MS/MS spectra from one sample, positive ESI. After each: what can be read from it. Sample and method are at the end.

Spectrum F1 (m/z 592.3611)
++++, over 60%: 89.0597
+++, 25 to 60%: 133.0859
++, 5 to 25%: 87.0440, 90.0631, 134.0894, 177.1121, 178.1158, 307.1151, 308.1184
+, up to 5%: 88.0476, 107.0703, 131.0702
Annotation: Likely HO-PEG13-OH, OCCOCCOCCOCCOCCOCCOCCOCCOCCOCCOCCOCCOCCO (C26H54O14, [M+H]+). What was isolated is the M+1 isotope of that ion. It comes off at 10.0 min.

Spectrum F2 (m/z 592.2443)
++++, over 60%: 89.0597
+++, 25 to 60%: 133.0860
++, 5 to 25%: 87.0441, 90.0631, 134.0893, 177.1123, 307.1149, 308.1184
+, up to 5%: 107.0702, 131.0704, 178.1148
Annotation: Small ions: 133.0860 C6H13O3+, 89.0597 C4H9O2+, 87.0441 C4H7O2+. Possible markers: 133.0860 (polyethylene glycol unit), 89.0597 (polyethylene glycol unit). It comes off at 10.1 min.

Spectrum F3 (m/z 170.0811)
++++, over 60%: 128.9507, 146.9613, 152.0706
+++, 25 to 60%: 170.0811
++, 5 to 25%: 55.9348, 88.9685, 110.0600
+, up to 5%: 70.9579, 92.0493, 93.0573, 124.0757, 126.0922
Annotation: Composition C8H12NO3+; not identified further. Another ion of the same compound would help confirm this. It comes off at 10.1 min.

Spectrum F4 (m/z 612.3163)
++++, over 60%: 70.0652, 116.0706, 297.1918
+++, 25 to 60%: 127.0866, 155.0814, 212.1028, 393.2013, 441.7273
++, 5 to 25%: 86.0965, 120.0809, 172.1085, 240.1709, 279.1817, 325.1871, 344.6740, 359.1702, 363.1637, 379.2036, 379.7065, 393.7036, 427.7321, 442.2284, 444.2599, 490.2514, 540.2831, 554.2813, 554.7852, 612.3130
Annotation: Small ions: 155.0814 C7H11N2O2+, 127.0866 C6H11N2O+, 120.0809 C8H10N+, 116.0706 C5H10NO2+, 86.0965 C5H12N+, 70.0652 C4H8N+. Possible markers: 86.0965 (leucine or isoleucine immonium), 70.0652 (proline immonium). It comes off at 10.1 min.

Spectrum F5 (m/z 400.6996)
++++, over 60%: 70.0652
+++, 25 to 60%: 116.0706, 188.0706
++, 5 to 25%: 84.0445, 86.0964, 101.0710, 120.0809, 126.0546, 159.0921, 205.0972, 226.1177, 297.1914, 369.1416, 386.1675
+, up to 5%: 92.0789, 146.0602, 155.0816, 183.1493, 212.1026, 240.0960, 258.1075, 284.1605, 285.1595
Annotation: Small ions: 159.0921 C10H11N2+, 126.0546 C6H8NO2+, 120.0809 C8H10N+, 116.0706 C5H10NO2+, 101.0710 C4H9N2O+, 86.0964 C5H12N+, 84.0445 C4H6NO+, 70.0652 C4H8N+. Possible markers: 86.0964 (leucine or isoleucine immonium), 70.0652 (proline immonium). It comes off at 10.2 min.

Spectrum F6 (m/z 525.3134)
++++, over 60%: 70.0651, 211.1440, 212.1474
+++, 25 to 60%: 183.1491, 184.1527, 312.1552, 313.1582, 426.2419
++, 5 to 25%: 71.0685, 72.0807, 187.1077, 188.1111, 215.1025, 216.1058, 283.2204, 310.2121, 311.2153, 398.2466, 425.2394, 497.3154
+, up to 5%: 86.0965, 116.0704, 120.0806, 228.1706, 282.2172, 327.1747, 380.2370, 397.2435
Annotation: Small ions: 72.0807 C4H10N+, 70.0651 C4H8N+. Possible markers: 70.0651 (proline immonium). It comes off at 10.3 min.

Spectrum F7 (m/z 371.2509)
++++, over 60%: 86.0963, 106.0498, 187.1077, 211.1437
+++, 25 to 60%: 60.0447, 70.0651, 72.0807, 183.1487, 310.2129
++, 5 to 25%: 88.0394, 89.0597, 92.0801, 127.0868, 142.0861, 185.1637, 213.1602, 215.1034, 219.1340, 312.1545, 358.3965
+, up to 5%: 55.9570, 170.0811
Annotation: Small ions: 142.0861 C7H12NO2+, 127.0868 C6H11N2O+, 106.0498 C3H8NO3+, 89.0597 C4H9O2+, 88.0394 C3H6NO2+, 86.0963 C5H12N+, 72.0807 C4H10N+, 70.0651 C4H8N+, 60.0447 C2H6NO+. Possible markers: 86.0963 (leucine or isoleucine immonium), 70.0651 (proline immonium). It comes off at 10.3 min.

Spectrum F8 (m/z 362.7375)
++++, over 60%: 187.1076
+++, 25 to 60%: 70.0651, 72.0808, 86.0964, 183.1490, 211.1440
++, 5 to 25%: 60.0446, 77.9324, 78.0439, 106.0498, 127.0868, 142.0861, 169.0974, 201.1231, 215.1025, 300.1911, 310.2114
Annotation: Small ions: 142.0861 C7H12NO2+, 127.0868 C6H11N2O+, 106.0498 C3H8NO3+, 86.0964 C5H12N+, 72.0808 C4H10N+, 70.0651 C4H8N+, 60.0446 C2H6NO+. Possible markers: 86.0964 (leucine or isoleucine immonium), 70.0651 (proline immonium). It comes off at 10.3 min.

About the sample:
Sample origin: Homo sapiens
Material: saliva
Method: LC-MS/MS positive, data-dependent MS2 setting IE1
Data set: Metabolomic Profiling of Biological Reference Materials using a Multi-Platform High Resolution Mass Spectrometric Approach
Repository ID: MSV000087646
